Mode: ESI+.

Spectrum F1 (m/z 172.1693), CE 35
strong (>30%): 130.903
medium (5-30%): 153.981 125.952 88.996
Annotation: Best ion formula, uncertain: C10H22NO+. Much of the strong signal is not assigned to this ion. The spectrum may be mixed. Elutes at 7.9 min.

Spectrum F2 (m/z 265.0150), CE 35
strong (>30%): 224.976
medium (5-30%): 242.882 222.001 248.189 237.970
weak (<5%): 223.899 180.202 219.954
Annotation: Reads as inorganic or metal-containing ion. (p = 0.65). Elutes at 9.4 min.

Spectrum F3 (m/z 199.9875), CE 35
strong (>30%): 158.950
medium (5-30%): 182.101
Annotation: Reads as inorganic or metal-containing ion. (p = 0.80). Elutes at 8.5 min.

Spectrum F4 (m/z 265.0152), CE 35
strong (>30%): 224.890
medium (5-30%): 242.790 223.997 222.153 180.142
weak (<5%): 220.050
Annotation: Reads as inorganic or metal-containing ion. This scan alone may not settle the call. (p = 0.78). Elutes at 9.4 min.

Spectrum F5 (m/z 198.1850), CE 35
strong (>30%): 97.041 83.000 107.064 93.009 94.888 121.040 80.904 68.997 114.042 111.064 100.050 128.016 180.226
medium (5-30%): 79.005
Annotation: Best ion formula, uncertain: C12H24NO+. Much of the strong signal is not assigned to this ion. Elutes at 8.6 min.

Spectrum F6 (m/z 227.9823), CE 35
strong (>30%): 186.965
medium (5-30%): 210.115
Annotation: Reads as inorganic or metal-containing ion. This scan alone may not settle the call. (p = 0.78). Elutes at 8.6 min.

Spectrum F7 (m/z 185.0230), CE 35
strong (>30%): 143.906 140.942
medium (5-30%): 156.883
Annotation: Reads as inorganic or metal-containing ion. (p = 0.65) The spectrum may be mixed. Elutes at 9.4 min.

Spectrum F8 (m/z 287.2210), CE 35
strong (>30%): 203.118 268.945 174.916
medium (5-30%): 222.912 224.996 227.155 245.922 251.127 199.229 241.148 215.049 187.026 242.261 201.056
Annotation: Best ion formula, uncertain: C16H31O4+. This scan alone may not settle the call. Much of the strong signal is not assigned to this ion. Elutes at 8.0 min.

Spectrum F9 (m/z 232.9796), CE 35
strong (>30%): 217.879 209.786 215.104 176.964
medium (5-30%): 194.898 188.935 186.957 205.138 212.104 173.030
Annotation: Reads as inorganic or metal-containing ion. This scan alone may not settle the call. (p = 0.78). Elutes at 8.2 min.

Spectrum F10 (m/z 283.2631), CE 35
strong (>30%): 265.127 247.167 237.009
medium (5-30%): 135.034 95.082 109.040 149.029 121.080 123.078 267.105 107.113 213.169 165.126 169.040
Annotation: Best ion formula, uncertain: C18H35O2+. Much of the strong signal is not assigned to this ion. Elutes at 8.8 min.

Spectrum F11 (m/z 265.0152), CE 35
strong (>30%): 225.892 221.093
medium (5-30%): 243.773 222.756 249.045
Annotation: Reads as inorganic or metal-containing ion. This scan alone may not settle the call. (p = 0.78). Elutes at 9.4 min.

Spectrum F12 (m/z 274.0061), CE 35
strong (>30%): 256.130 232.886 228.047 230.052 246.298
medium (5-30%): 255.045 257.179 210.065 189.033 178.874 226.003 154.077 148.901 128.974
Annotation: Neutral losses: CH4S to 226.003. Elutes at 8.5 min.

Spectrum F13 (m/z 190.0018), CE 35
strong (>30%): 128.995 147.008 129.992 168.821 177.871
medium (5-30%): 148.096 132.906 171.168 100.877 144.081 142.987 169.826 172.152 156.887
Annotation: Not annotated. Elutes at 9.4 min.

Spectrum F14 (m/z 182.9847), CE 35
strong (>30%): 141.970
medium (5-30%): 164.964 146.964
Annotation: Reads as inorganic or metal-containing ion. (p = 0.65) The spectrum may be mixed. Elutes at 7.5 min.

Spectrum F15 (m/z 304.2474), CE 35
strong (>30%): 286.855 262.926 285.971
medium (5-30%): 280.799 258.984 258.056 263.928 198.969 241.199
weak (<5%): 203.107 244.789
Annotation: Best ion formula, uncertain: C16H34NO4+. This ion alone may not settle the call. Much of the strong signal is not assigned to this ion. Elutes at 7.6 min.

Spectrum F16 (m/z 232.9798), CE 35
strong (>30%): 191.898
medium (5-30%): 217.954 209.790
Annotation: Reads as inorganic or metal-containing ion. (p = 0.65). Elutes at 8.7 min.

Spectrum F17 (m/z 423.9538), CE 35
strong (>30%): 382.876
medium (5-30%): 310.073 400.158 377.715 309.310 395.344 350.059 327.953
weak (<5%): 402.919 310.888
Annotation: Reads as inorganic or metal-containing ion. This scan alone may not settle the call. (p = 0.78). Elutes at 9.5 min.

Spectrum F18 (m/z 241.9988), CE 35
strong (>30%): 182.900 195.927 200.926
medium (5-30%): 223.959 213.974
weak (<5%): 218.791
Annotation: Reads as inorganic or metal-containing ion. (p = 0.65). Elutes at 9.3 min.

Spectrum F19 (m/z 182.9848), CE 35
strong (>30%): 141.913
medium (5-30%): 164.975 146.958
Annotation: Reads as inorganic or metal-containing ion. (p = 0.65) The spectrum may be mixed. Elutes at 8.1 min.

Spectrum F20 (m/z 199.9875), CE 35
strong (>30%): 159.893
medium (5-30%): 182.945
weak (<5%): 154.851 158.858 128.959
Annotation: Reads as inorganic or metal-containing ion. (p = 0.65). Elutes at 7.7 min.

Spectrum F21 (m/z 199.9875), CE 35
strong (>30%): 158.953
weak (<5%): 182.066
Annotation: Reads as inorganic or metal-containing ion. This scan alone may not settle the call. (p = 0.78). Elutes at 8.0 min.

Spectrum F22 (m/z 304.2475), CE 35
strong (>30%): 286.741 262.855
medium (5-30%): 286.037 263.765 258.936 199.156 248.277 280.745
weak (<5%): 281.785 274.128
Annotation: Best ion formula, uncertain: C16H34NO4+. This ion alone may not settle the call. Much of the strong signal is not assigned to this ion. Elutes at 8.1 min.

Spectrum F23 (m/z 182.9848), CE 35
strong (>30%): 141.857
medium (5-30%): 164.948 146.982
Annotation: Reads as inorganic or metal-containing ion. (p = 0.65) The spectrum may be mixed. Elutes at 8.7 min.

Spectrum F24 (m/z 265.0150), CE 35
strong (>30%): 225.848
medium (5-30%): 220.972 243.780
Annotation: Reads as inorganic or metal-containing ion. (p = 0.65). Elutes at 9.3 min.

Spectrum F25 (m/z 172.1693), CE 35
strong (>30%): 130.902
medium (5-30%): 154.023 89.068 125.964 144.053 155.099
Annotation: Best ion formula, uncertain: C10H22NO+. Much of the strong signal is not assigned to this ion. Elutes at 9.1 min.

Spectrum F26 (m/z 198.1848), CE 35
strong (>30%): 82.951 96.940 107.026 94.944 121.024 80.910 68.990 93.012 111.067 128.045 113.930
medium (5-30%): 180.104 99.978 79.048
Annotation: Best ion formula, uncertain: C12H24NO+. This scan alone may not settle the call. Much of the strong signal is not assigned to this ion. Elutes at 8.0 min.

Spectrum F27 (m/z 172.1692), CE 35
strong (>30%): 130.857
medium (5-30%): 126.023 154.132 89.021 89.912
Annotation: Best ion formula, uncertain: C10H22NO+. Much of the strong signal is not assigned to this ion. Elutes at 8.5 min.

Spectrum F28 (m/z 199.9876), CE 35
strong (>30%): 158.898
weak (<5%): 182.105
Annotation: Reads as inorganic or metal-containing ion. (p = 0.80). Elutes at 9.1 min.

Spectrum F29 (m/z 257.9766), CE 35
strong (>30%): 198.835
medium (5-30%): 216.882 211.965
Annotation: Reads as inorganic or metal-containing ion. (p = 0.65). Elutes at 9.3 min.

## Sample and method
Listed for the study as a whole: Petroselinum crispum, blank sample
Mass spectrometer: LTQ-FT (Thermo Fisher Scientific)
Sample metadata: cultivar: Paramount; organism: Petroselinum crispum; tissue: shoot; treatment: greenhouse grown
Project: LC-MS analysis of parsley
Accession: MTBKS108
